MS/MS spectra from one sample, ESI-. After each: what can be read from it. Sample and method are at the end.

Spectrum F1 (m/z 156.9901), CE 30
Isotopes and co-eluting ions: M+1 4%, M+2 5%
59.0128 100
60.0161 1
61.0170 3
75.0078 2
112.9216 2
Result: Losses from the precursor: H3PO4 to 59.0128. No confident formula. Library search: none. tR 0.2 min.

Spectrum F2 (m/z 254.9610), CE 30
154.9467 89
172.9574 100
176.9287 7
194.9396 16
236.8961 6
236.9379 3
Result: Reads as inorganic or metal-containing ion. The spectrum may be mixed. tR 0.2 min.

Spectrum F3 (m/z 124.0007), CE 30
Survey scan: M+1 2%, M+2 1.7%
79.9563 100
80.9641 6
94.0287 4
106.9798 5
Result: Reads as inorganic or metal-containing ion. tR 0.2 min.

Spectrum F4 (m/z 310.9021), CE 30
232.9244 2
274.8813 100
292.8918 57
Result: Ion formula probably C5H5Cl2O9S-. Another ion of the same compound would help confirm this. tR 0.3 min.
Fragment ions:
274.8813 C5HCl2O7S- (2 H2O lost)
292.8918 C5H3Cl2O8S- (H2O lost)

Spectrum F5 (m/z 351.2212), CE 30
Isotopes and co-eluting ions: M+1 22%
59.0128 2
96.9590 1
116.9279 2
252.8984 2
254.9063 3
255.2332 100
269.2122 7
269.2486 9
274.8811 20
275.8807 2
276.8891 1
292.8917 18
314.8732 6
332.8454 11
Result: Tentative formulas, best first: C17H35O5S- (score 0.24, explains 41%). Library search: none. tR 0.2 min.

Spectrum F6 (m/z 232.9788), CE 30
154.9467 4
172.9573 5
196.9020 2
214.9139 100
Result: Reads as inorganic or metal-containing ion. The spectrum may be mixed. tR 0.2 min.

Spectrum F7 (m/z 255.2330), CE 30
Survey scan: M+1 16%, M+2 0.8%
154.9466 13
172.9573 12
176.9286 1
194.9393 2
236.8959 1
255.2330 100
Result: Ion C16H31O2-, likely [M-H]- of C16H32O2; structure open. tR 0.2 min.

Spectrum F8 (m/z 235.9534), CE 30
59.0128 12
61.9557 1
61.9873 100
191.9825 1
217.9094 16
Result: Tentative formulas, best first: C7H4Cl2NO4- (score 0.09, explains 69%). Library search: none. tR 0.2 min.

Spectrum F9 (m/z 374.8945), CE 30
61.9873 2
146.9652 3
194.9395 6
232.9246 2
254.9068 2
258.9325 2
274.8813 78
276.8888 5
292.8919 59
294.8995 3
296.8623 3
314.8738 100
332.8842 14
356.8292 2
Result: Reads as inorganic or metal-containing ion. tR 0.2 min.

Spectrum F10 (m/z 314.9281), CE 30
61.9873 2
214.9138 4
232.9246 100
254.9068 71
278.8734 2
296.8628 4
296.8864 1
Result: Reads as inorganic or metal-containing ion. tR 0.2 min.

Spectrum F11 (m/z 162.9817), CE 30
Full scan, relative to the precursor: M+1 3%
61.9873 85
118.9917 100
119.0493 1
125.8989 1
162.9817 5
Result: Ion formula probably C3F5O2-. A better scan would help confirm this. tR 0.2 min.
Fragment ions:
118.9917 C2F5- (CO2 lost)
162.9817 precursor

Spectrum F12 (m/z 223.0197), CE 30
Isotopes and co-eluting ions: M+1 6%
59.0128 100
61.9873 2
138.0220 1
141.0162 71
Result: Probably not a sample metabolite as such: salt cluster ion, C6H9O6Na2-. tR 0.2 min.

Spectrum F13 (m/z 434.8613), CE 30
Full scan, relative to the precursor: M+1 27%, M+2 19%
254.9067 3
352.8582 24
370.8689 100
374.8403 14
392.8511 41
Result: Reads as inorganic or metal-containing ion. tR 0.2 min.

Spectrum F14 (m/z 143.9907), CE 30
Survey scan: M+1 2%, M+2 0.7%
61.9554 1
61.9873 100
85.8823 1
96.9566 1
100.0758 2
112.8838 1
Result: Probably not a sample metabolite as such: salt cluster ion, C2H3NO5Na-. A better scan would help confirm this. tR 0.2 min.

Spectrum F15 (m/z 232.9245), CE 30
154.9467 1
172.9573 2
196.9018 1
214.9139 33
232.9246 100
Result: Reads as inorganic or metal-containing ion. tR 0.2 min.

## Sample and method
Organism: Mus musculus
Mass spectrometer: Thermo Q Exactive HF-X Orbitrap
This injection: extract: acetonitrile/methanol/water 4/4/2; material: Liver; genotype: hepatic Pptc7 knockout; treatment: fasting 18 h; method: HILIC negative mode
Dataset: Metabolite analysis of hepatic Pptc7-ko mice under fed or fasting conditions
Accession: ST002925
